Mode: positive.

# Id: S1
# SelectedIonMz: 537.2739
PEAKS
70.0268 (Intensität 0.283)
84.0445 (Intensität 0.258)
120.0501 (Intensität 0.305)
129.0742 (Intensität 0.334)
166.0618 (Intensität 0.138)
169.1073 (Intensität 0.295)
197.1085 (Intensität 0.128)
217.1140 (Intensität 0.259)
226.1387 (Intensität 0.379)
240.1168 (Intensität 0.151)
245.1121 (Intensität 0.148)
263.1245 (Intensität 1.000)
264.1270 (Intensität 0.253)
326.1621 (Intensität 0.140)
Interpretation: Small ions: 84.0445 C4H6NO+. Possible markers: 84.0445 (glutamate or glutamine fragment). No formula scored well. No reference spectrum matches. Retention time: 566 s.

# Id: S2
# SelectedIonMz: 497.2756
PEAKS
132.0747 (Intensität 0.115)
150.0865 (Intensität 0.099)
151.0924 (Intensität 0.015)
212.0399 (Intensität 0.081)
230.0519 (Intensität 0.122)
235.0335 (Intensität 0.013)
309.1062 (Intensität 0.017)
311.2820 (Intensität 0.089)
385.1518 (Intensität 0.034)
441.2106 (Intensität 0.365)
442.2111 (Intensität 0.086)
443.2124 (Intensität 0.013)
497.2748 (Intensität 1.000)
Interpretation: Best ion formula, uncertain: C26H34N8NaO+. A better scan would help confirm this. Retention time: 341 s.

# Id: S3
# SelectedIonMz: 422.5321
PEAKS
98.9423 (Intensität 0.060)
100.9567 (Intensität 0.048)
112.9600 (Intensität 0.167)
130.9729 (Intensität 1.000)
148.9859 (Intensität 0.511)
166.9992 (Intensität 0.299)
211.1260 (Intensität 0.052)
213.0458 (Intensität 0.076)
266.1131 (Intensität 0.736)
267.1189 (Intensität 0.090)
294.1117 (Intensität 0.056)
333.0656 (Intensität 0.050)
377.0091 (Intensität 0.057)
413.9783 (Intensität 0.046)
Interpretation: Reads as inorganic or metal-containing ion. A better scan would help confirm this. Retention time: 278 s.

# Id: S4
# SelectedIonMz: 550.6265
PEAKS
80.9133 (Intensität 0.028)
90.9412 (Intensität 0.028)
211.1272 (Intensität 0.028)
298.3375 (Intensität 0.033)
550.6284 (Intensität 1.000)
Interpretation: Reads as inorganic or metal-containing ion. A better scan would help confirm this. Retention time: 490 s.

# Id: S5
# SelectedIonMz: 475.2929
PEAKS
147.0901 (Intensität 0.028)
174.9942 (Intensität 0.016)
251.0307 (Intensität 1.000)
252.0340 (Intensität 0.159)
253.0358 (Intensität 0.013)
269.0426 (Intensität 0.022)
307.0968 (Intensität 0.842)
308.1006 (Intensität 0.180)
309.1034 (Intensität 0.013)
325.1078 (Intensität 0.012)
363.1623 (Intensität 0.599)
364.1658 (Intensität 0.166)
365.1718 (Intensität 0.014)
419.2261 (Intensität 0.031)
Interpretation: Best ion formula, uncertain: C26H35N8O+. Another ion of the same compound would help confirm this. Some main peaks are unassigned, so the spectrum may be mixed. Retention time: 341 s.

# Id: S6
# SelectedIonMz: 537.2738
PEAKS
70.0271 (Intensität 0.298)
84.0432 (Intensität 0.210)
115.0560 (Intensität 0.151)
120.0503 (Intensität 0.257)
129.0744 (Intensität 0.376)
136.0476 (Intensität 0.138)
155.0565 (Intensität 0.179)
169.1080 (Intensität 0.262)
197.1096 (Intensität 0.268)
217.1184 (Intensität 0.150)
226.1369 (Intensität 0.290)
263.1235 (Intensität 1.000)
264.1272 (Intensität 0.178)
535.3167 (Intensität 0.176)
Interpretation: Small ions: 169.1080 C7H13N4O+. No formula scored well. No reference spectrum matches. Retention time: 262 s.

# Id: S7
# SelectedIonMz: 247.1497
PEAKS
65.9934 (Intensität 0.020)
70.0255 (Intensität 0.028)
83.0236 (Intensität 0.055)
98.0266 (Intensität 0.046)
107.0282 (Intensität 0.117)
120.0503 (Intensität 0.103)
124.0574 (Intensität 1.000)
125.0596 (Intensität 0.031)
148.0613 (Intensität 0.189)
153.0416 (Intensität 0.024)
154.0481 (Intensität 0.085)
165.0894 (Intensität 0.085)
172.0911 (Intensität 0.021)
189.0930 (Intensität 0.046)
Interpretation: No formula scored well. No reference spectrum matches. Retention time: 460 s.

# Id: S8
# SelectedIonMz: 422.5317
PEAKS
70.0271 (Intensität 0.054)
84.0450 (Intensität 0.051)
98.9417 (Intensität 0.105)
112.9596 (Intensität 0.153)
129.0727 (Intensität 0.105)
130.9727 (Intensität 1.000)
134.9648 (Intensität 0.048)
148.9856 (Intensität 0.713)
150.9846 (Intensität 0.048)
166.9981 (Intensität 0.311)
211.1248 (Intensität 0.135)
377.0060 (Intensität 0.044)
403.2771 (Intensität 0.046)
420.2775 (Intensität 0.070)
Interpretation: Reads as inorganic or metal-containing ion. Retention time: 246 s.

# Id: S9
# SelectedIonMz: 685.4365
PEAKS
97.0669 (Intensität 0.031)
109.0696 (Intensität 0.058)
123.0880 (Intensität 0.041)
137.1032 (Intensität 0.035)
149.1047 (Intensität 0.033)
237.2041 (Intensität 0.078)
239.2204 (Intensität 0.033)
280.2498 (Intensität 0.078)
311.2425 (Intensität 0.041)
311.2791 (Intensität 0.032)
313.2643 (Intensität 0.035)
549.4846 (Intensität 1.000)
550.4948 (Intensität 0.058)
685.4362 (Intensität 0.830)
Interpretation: The ion is C42H63NaO4P+. Another ion of the same compound would help confirm this. Some main peaks are unassigned, so the spectrum may be mixed. Retention time: 419 s.

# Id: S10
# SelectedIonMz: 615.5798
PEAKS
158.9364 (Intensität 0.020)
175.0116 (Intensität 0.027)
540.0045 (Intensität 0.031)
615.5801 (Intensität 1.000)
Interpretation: Reads as inorganic or metal-containing ion. A better scan would help confirm this. Retention time: 532 s.

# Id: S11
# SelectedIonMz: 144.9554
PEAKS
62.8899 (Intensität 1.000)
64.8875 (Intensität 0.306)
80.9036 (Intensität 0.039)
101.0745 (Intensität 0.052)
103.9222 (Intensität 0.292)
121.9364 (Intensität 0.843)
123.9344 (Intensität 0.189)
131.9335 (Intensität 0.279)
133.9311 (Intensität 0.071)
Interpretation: Reads as inorganic or metal-containing ion. Retention time: 555 s.

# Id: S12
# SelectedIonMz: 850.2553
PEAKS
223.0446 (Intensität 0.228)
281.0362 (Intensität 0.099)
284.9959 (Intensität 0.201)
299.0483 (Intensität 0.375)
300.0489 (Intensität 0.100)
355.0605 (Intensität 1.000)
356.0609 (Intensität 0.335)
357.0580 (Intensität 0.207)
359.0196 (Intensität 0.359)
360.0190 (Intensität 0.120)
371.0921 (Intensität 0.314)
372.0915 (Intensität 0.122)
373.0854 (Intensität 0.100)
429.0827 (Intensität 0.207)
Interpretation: Best ion formula, uncertain: C42H44NO18+. Another ion of the same compound would help confirm this. Retention time: 457 s.
Peak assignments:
m/z 223.0446 C7H11O8+
m/z 284.9959 C6H7NO12+•
m/z 360.0190 C12H10NO12+
m/z 371.0921 C23H15O5+
m/z 372.0915 C15H18NO10+
m/z 429.0827 C21H17O10+

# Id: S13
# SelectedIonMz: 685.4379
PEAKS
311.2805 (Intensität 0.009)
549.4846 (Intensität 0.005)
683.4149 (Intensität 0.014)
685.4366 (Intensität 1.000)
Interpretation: The ion is C42H63NaO4P+. Another ion of the same compound would help confirm this. Retention time: 494 s.

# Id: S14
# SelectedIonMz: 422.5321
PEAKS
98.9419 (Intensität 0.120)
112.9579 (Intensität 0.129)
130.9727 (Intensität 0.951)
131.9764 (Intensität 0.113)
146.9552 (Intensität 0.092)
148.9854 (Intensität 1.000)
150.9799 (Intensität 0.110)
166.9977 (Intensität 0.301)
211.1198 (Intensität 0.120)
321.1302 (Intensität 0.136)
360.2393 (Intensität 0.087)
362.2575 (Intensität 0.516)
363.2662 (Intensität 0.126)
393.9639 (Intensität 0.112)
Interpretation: Reads as inorganic or metal-containing ion. A better scan would help confirm this. Retention time: 315 s.

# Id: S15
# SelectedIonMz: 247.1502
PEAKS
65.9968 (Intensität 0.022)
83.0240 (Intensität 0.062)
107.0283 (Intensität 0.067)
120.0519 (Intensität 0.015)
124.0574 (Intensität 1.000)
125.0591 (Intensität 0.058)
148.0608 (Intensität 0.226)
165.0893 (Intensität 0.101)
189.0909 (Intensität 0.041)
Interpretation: No formula scored well. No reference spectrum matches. Retention time: 533 s.

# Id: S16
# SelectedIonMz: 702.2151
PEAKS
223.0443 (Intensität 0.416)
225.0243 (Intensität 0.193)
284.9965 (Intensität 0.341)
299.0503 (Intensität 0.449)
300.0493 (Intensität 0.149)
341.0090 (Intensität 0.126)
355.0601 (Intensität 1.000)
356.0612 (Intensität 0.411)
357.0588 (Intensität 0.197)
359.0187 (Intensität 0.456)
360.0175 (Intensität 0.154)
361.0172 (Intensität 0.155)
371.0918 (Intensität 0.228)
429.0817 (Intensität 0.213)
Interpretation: Formula candidates: C32H36N3O15+ (score 0.30, explains 96%). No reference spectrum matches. Retention time: 415 s.

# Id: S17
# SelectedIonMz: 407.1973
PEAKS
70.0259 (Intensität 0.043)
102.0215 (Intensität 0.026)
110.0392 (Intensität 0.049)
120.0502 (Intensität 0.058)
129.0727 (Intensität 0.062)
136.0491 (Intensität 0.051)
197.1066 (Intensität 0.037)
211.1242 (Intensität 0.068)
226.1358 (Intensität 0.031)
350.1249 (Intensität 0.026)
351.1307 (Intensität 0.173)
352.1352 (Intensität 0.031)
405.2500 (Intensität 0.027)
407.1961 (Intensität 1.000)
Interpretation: No formula scored well. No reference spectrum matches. Retention time: 247 s.

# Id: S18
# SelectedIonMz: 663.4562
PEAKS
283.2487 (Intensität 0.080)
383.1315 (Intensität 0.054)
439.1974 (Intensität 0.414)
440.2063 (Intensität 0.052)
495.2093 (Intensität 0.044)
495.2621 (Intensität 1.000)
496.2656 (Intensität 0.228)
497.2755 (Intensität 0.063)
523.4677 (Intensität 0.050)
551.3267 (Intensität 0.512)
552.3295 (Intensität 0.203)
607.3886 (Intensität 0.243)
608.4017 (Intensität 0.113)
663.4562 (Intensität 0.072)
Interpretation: The ion is C42H64O4P+. A better scan would help confirm this. Retention time: 423 s.

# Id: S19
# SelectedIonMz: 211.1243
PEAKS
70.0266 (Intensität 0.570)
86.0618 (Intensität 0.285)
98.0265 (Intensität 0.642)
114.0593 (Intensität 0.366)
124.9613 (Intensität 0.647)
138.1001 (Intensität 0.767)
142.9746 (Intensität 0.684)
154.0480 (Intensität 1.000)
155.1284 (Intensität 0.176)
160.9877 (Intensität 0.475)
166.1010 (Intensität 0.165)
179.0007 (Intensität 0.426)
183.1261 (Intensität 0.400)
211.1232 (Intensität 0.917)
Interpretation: No formula scored well. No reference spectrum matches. Retention time: 252 s.

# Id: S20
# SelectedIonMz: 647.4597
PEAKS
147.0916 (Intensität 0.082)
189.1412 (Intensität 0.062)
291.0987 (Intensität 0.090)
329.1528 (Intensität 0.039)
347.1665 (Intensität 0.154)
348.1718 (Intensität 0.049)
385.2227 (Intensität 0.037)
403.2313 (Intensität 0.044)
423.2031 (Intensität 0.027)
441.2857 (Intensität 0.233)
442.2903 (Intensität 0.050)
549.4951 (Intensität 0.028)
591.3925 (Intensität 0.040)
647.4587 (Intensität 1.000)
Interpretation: The ion is C42H64O3P+. A better scan would help confirm this. Retention time: 468 s.

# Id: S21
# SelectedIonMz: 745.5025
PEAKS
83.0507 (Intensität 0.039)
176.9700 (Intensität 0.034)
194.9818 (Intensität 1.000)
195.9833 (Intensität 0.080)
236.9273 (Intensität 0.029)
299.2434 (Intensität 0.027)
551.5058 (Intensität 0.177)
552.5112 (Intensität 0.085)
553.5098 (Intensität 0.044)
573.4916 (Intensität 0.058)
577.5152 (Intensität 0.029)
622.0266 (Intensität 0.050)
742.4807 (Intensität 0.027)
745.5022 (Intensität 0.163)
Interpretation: Best ion formula, uncertain: C40H74O10P+. The call may need more than this one scan. Some main peaks are unassigned, so the spectrum may be mixed. Retention time: 414 s.

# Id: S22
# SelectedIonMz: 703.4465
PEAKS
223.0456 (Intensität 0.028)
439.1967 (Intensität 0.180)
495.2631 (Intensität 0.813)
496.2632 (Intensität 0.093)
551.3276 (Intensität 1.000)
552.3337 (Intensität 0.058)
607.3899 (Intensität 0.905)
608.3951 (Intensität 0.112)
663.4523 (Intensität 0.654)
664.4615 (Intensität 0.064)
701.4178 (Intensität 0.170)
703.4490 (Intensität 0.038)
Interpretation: Best ion formula, uncertain: C42H65NaO5P+. Retention time: 508 s.
Peak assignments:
m/z 495.2631 C28H41NaO4P+
m/z 703.4490 precursor

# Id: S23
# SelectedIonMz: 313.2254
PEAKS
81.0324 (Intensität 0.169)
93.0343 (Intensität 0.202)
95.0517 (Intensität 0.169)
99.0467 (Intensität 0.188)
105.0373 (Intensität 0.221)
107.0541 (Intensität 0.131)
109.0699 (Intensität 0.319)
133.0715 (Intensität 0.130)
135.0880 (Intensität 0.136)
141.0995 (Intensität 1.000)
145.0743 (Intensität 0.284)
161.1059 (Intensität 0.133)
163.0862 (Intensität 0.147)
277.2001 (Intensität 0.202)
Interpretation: No formula scored well. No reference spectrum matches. Retention time: 245 s.

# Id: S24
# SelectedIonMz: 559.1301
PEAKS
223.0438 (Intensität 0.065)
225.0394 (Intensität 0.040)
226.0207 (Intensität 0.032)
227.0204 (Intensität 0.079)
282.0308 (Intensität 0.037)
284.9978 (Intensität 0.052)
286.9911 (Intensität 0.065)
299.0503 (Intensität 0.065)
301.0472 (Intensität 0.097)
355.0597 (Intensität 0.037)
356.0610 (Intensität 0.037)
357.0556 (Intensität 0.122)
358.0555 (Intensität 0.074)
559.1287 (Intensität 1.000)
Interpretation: Best ion formula, uncertain: C26H25ClN6NaO3S+. A better scan would help confirm this. Retention time: 372 s.
Candidates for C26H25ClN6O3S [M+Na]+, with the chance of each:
0.08 N#CCCN(C1CCCC1)S(=O)(=O)c1ccc(Nc2ncc3c(n2)-c2ccc(Cl)cc2NC(=O)C3)cc1
0.03 [C-]#[N+]CCN(C1CCCC1)S(=O)(=O)c1ccc(Nc2ncc3c(n2)-c2ccc(Cl)cc2NC(=O)C3)cc1
0.89 none of these
Peak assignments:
m/z 225.0394 C8H11ClN2NaO2+
m/z 226.0207 C9H9ClN3S+
m/z 559.1287 precursor

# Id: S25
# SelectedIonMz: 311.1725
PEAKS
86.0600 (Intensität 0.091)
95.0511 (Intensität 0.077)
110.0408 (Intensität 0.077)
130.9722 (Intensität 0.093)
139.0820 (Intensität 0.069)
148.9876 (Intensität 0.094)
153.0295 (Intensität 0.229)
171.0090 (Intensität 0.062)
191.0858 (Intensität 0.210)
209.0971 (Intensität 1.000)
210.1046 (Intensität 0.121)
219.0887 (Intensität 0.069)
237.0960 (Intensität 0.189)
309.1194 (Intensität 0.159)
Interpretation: Small ions: 153.0295 C6H5N2O3+, 86.0600 C4H8NO+. No formula scored well. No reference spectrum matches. Retention time: 260 s.

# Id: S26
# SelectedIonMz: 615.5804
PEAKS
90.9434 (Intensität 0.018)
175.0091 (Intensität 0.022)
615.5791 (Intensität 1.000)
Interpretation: Best ion formula, uncertain: C38H76N2NaO2+. A better scan would help confirm this. Retention time: 536 s.

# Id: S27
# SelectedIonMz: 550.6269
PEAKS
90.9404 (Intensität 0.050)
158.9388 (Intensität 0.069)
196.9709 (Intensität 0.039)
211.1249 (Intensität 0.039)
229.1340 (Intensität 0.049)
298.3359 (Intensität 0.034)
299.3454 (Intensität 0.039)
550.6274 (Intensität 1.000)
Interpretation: Reads as inorganic or metal-containing ion. A better scan would help confirm this. Retention time: 538 s.

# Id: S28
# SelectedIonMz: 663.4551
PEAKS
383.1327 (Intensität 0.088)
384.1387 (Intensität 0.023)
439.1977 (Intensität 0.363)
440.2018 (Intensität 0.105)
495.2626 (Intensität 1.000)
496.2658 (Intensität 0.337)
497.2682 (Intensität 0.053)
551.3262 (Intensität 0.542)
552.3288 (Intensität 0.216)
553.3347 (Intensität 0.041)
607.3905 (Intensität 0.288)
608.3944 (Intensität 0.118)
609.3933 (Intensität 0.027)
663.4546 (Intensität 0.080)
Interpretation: The ion is C42H64O4P+. A better scan would help confirm this. Retention time: 502 s.

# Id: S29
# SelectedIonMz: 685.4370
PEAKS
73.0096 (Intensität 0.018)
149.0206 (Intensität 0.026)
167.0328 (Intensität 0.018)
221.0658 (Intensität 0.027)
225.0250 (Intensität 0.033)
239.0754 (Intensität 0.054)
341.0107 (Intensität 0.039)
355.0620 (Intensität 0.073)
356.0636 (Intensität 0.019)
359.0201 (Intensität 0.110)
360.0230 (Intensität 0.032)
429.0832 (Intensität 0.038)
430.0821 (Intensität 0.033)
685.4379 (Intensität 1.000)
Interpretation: Best ion formula, uncertain: C42H63NaO4P+. Another ion of the same compound would help confirm this. Retention time: 530 s.

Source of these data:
Organism: Staphylococcus sp.
Instrument: impact HD
Extract: SPE HLB, 100% MeOH elution
Setting: human skin isolate
Medium: TSB
Material: culture extract of skin isolate
Title: Human Skin Microbiome Isolates
Accession: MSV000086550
